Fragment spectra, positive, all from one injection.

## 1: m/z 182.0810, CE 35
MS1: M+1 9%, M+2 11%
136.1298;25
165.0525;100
The ion is C9H12NO3+. Retention time: 10.4 min.

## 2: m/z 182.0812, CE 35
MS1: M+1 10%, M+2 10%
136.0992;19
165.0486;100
The ion is C9H12NO3+. A better scan would help confirm this. Much of the strong signal is not assigned to this ion. Retention time: 10.5 min.

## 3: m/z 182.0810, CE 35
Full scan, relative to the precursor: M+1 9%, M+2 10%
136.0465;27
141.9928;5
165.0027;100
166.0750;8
The ion is C9H12NO3+. A better scan would help confirm this. Much of the strong signal is not assigned to this ion. Retention time: 10.6 min.

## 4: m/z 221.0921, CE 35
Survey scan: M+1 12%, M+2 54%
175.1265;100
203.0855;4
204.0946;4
Ion formula probably C11H13N2O3+. A better scan would help confirm this. Much of the strong signal is not assigned to this ion. Retention time: 11.0 min.

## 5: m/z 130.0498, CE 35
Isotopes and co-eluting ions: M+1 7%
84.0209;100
Ion formula probably C5H8NO3+. A better scan would help confirm this. (p = 0.77). Retention time: 11.0 min.

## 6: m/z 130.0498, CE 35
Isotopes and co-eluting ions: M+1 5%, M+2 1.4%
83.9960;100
Ion formula probably C5H8NO3+. A better scan would help confirm this. Much of the strong signal is not assigned to this ion. Retention time: 11.1 min.

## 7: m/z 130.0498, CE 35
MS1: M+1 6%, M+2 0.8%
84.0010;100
Ion formula probably C5H8NO3+. A better scan would help confirm this. Much of the strong signal is not assigned to this ion. Retention time: 11.1 min.

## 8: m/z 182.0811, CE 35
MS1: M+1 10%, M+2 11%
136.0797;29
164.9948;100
The ion is C9H12NO3+. A better scan would help confirm this. Much of the strong signal is not assigned to this ion. Retention time: 11.1 min.

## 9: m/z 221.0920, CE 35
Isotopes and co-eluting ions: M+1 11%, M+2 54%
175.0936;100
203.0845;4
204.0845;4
Ion formula probably C11H13N2O3+. A better scan would help confirm this. Much of the strong signal is not assigned to this ion. Retention time: 11.2 min.

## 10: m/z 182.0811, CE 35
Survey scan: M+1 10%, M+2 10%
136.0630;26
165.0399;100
The ion is C9H12NO3+. A better scan would help confirm this. Much of the strong signal is not assigned to this ion. Retention time: 11.2 min.

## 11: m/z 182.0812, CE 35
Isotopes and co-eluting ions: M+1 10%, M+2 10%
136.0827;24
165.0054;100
The ion is C9H12NO3+. A better scan would help confirm this. Much of the strong signal is not assigned to this ion. Retention time: 11.2 min.

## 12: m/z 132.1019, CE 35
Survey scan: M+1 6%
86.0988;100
The ion is C6H14NO2+. A better scan would help confirm this. Retention time: 11.2 min.

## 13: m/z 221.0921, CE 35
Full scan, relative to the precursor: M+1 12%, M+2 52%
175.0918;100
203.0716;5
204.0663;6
Ion formula probably C11H13N2O3+. A better scan would help confirm this. Much of the strong signal is not assigned to this ion. Retention time: 11.2 min.

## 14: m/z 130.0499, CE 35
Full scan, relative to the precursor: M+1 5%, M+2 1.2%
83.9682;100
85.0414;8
Ion formula probably C5H8NO3+. A better scan would help confirm this. Much of the strong signal is not assigned to this ion. Retention time: 11.2 min.

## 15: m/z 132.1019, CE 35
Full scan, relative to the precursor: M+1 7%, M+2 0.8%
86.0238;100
The ion is C6H14NO2+. A better scan would help confirm this. Much of the strong signal is not assigned to this ion. Retention time: 11.2 min.

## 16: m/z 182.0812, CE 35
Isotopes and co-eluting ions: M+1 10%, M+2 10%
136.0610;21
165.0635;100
The ion is C9H12NO3+. A better scan would help confirm this. Much of the strong signal is not assigned to this ion. Retention time: 11.2 min.

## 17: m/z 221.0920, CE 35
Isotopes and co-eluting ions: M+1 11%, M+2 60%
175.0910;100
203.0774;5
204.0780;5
Ion formula probably C11H13N2O3+. A better scan would help confirm this. Much of the strong signal is not assigned to this ion. Retention time: 11.3 min.

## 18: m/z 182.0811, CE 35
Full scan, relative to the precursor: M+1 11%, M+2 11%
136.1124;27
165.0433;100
The ion is C9H12NO3+. Retention time: 11.3 min.

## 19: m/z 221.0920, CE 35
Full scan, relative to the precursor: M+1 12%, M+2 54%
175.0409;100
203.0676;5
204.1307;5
Ion formula probably C11H13N2O3+. A better scan would help confirm this. Much of the strong signal is not assigned to this ion. Retention time: 11.3 min.

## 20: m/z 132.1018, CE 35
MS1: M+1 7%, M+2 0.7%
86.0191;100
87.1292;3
The ion is C6H14NO2+. A better scan would help confirm this. Much of the strong signal is not assigned to this ion. Retention time: 11.3 min.

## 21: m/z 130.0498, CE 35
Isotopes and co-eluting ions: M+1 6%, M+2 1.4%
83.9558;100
Ion formula probably C5H8NO3+. A better scan would help confirm this. Much of the strong signal is not assigned to this ion. Retention time: 11.3 min.

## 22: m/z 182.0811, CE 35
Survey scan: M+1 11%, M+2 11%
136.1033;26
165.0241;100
The ion is C9H12NO3+. A better scan would help confirm this. Much of the strong signal is not assigned to this ion. Retention time: 11.3 min.

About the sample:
Listed for the study as a whole: Physcomitrium patens, blank sample
MS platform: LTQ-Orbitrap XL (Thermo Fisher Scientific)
Sample metadata: organism: Physcomitrium patens; treatment: 18O treatment; tissue: gametophore; strain: Gransden
Project: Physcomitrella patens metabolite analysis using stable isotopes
